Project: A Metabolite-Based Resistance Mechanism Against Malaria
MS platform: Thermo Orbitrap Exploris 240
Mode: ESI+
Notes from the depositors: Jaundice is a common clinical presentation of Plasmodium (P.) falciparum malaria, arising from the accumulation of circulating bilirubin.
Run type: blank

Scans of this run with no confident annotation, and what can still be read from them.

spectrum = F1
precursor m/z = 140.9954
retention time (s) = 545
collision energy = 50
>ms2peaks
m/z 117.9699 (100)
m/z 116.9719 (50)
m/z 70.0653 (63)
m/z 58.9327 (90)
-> Reads as inorganic or metal-containing ion. A better scan would help confirm this. Confidence 0.78.

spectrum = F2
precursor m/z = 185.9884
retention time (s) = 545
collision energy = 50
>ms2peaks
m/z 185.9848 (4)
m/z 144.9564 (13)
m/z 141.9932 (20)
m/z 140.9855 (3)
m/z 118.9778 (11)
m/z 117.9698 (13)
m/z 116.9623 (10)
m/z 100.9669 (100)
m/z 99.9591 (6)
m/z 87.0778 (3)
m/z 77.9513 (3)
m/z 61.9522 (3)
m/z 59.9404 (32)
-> Reads as inorganic or metal-containing ion. Confidence 0.80. The spectrum may be mixed.

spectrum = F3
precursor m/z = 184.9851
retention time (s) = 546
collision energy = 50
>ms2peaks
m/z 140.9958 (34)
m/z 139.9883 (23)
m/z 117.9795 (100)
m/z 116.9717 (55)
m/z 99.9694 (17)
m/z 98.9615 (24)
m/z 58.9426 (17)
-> Reads as inorganic or metal-containing ion. Confidence 0.80.

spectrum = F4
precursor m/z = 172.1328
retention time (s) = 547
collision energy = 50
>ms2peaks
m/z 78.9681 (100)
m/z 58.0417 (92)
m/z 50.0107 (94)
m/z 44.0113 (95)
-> Tentative composition C9H18NO2+. Some main peaks are unassigned, so the spectrum may be mixed.

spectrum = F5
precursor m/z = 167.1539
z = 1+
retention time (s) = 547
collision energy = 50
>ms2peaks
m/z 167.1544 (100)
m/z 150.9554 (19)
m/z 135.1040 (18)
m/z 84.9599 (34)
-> The ion is C10H19N2+. A better scan would help confirm this.

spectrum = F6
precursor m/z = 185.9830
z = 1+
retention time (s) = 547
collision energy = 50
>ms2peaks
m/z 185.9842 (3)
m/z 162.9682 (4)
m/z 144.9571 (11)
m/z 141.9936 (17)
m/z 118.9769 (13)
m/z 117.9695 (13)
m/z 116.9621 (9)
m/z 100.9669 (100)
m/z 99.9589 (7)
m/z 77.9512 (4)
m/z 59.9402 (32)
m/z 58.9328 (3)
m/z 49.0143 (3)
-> Reads as inorganic or metal-containing ion. Confidence 0.80.

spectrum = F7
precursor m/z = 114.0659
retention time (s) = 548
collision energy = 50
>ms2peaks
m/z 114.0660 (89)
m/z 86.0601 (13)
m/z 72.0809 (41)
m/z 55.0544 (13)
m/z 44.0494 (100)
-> Likely formula C4H7N3O ([M+H]+, ion C4H8N3O+). Confidence 0.84. The spectrum may be mixed.
Fragment ions: 44.0494 = C2H6N+ loss of C2H2N2O; 114.0660 = C4H8N3O+ (precursor)
Ranked candidates for C4H7N3O [M+H]+: 0.26 Creatinine, CN1CC(=O)NC1=N; 0.74 none of these

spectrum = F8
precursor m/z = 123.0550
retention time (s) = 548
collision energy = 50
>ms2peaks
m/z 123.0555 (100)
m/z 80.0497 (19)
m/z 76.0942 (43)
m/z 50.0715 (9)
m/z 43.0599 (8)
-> The ion is C6H7N2O+. A better scan would help confirm this.

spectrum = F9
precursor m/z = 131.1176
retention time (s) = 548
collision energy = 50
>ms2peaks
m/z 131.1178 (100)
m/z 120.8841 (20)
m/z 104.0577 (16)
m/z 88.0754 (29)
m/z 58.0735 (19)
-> The ion is C6H15N2O+. The spectrum may be mixed.

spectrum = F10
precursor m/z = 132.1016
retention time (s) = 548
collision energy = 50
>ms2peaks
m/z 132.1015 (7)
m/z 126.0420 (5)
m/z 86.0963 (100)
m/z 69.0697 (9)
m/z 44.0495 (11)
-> Likely Leucine, CC(C)CC(N)C(=O)O or a close isomer (C6H13NO2, [M+H]+). Confidence 0.82.
Fragment ions: 44.0495 = C2H6N+ loss of C4H8O2; 69.0697 = C5H9+ loss of CH5NO2; 86.0963 = C5H12N+ loss of CH2O2; 132.1015 = C6H14NO2+ (precursor)
Ranked candidates for C6H13NO2 [M+H]+: 0.82 Leucine, CC(C)CC(N)C(=O)O; 0.18 none of these

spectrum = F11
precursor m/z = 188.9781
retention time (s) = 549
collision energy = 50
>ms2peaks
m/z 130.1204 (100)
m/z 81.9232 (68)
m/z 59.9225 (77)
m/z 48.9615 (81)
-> Reads as inorganic or metal-containing ion. Confidence 0.65.

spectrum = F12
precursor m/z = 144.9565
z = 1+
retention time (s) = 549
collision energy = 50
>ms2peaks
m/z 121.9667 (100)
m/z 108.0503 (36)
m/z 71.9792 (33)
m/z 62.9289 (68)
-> Reads as inorganic or metal-containing ion. Confidence 0.65.

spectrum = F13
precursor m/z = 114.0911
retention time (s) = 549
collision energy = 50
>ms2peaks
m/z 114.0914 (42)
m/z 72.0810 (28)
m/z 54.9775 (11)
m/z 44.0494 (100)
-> Likely formula C6H11NO ([M+H]+, ion C6H12NO+). Confidence 0.79. The spectrum may be mixed.
Fragment ions: 44.0494 = C2H6N+ loss of C4H6O; 72.0810 = C4H10N+ loss of C2H2O; 114.0914 = C6H12NO+ (precursor)
Ranked candidates: 0.09 1-(2,3-dimethylaziridin-1-yl)ethanone, CC(=O)N1C(C)C1C as [M+H]+; 0.05 1-(2,2-dimethylaziridin-1-yl)ethanone, CC(=O)N1CC1(C)C as [M+H]+; 0.04 Norleucine, CCCCC(N)C(=O)O as [M+H-H2O]+; 0.82 none of these

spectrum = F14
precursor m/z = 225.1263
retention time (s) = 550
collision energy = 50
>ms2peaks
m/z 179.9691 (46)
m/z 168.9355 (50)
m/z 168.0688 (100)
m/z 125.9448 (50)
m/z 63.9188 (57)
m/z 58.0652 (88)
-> The ion is C8H21N2O3S+. A better scan would help confirm this. Some main peaks are unassigned, so the spectrum may be mixed.

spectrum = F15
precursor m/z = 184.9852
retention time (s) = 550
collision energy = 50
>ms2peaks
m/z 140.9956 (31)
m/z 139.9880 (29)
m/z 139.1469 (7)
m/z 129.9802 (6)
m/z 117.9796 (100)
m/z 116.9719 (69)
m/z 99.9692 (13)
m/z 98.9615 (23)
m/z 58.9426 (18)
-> Reads as inorganic or metal-containing ion. Confidence 0.80.

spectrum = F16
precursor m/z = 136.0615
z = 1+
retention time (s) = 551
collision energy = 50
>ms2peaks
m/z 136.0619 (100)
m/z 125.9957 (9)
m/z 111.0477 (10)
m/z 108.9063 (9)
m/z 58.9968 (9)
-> The ion is C5H6N5+. A better scan would help confirm this.

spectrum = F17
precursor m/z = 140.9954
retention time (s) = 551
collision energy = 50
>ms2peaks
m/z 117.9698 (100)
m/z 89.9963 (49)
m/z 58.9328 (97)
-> Reads as inorganic or metal-containing ion. A better scan would help confirm this. Confidence 0.78.

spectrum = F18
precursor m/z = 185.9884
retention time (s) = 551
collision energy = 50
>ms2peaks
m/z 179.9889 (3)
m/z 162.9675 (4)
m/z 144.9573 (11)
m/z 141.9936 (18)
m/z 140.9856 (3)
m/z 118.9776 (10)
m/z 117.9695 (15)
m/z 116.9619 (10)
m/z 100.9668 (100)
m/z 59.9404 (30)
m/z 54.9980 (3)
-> Reads as inorganic or metal-containing ion. Confidence 0.80. The spectrum may be mixed.

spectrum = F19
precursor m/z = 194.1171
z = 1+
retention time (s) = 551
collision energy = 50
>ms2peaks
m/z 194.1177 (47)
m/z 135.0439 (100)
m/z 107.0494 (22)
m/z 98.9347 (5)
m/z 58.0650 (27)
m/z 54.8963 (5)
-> Losses from the precursor: C3H9N to 135.0439.

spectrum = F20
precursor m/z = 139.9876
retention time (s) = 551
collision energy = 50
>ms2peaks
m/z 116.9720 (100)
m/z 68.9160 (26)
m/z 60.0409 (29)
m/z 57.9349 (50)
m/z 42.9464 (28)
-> Reads as inorganic or metal-containing ion. Confidence 0.65.

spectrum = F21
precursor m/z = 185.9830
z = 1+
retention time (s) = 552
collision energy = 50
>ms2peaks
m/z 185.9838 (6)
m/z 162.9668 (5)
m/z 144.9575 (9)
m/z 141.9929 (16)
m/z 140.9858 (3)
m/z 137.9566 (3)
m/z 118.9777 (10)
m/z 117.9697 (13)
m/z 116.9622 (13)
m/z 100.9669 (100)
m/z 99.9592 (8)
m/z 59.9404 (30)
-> Reads as inorganic or metal-containing ion. Confidence 0.80.

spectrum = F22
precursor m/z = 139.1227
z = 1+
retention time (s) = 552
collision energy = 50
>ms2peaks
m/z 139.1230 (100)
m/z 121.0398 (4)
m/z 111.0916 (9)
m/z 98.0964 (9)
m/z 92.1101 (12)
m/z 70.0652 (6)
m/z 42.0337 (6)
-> The ion is C8H15N2+. Confidence 1.00.
Fragment ions: 42.0337 = C2H4N+ loss of C6H11N; 70.0652 = C4H8N+ loss of C4H7N; 98.0964 = C6H12N+ loss of C2H3N; 111.0916 = C6H11N2+ loss of C2H4; 139.1230 = C8H15N2+ (precursor)

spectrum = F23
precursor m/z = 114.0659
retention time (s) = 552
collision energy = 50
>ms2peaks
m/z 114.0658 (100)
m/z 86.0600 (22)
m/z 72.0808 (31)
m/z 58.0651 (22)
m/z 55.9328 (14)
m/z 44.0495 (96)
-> Likely formula C4H7N3O ([M+H]+, ion C4H8N3O+). Confidence 0.89. The spectrum may be mixed.
Fragment ions: 44.0495 = C2H6N+ loss of C2H2N2O; 58.0651 = C3H8N+ loss of CN2O; 114.0658 = C4H8N3O+ (precursor)

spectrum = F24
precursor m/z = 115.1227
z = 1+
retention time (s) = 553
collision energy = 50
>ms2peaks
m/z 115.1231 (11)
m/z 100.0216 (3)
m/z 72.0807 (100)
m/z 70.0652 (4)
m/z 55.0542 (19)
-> Likely formula C6H14N2 ([M+H]+, ion C6H15N2+). Confidence 0.74.
Fragment ions: 55.0542 = C4H7+ loss of C2H8N2; 70.0652 = C4H8N+ loss of C2H7N; 72.0807 = C4H10N+ loss of C2H5N; 115.1231 = C6H15N2+ (precursor)
Ranked candidates for C6H14N2 [M+H]+: 0.05 2,4,5-trimethylimidazolidine, CC1NC(C)C(C)N1; 0.04 2-methyl-1,3-diazepane, CC1NCCCCN1; 0.04 N'-ethenylbutane-1,4-diamine, C=CNCCCCN; 0.03 2-(aziridin-1-yl)-2-methylpropan-1-amine, CC(C)(CN)N1CC1; 0.84 none of these

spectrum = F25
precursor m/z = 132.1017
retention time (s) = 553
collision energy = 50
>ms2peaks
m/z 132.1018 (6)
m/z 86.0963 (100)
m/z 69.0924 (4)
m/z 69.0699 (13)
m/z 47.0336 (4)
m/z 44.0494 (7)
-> Likely Leucine, CC(C)CC(N)C(=O)O or a close isomer (C6H13NO2, [M+H]+). Class: Carboxylic acids and derivatives. Confidence 0.82.
Fragment ions: 44.0494 = C2H6N+ loss of C4H8O2; 69.0699 = C5H9+ loss of CH5NO2; 86.0963 = C5H12N+ loss of CH2O2; 132.1018 = C6H14NO2+ (precursor)
Ranked candidates for C6H13NO2 [M+H]+: 0.82 Leucine, CC(C)CC(N)C(=O)O; 0.18 none of these

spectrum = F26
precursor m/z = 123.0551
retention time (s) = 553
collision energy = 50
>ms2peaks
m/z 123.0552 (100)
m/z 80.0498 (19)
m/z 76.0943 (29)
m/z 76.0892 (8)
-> The ion is C6H7N2O+. A better scan would help confirm this.

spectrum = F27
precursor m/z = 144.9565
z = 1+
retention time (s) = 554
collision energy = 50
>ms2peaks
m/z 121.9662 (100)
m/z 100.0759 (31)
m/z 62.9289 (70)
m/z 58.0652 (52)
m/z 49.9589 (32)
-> Reads as inorganic or metal-containing ion. Confidence 0.80.

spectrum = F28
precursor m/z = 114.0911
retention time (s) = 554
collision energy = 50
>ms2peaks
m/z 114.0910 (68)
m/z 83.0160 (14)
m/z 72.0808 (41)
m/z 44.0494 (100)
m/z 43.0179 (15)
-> Tentative composition C6H12NO+. Confidence 0.69. The spectrum may be mixed.
Fragment ions: 43.0179 = C2H3O+ loss of C4H9N; 44.0494 = C2H6N+ loss of C4H6O; 72.0808 = C4H10N+ loss of C2H2O; 114.0910 = C6H12NO+ (precursor)

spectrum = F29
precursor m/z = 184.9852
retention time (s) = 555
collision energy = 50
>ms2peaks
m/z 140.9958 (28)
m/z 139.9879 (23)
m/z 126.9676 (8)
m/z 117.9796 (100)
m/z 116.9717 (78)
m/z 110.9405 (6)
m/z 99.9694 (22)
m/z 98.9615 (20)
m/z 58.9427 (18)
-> Reads as inorganic or metal-containing ion. Confidence 0.80.
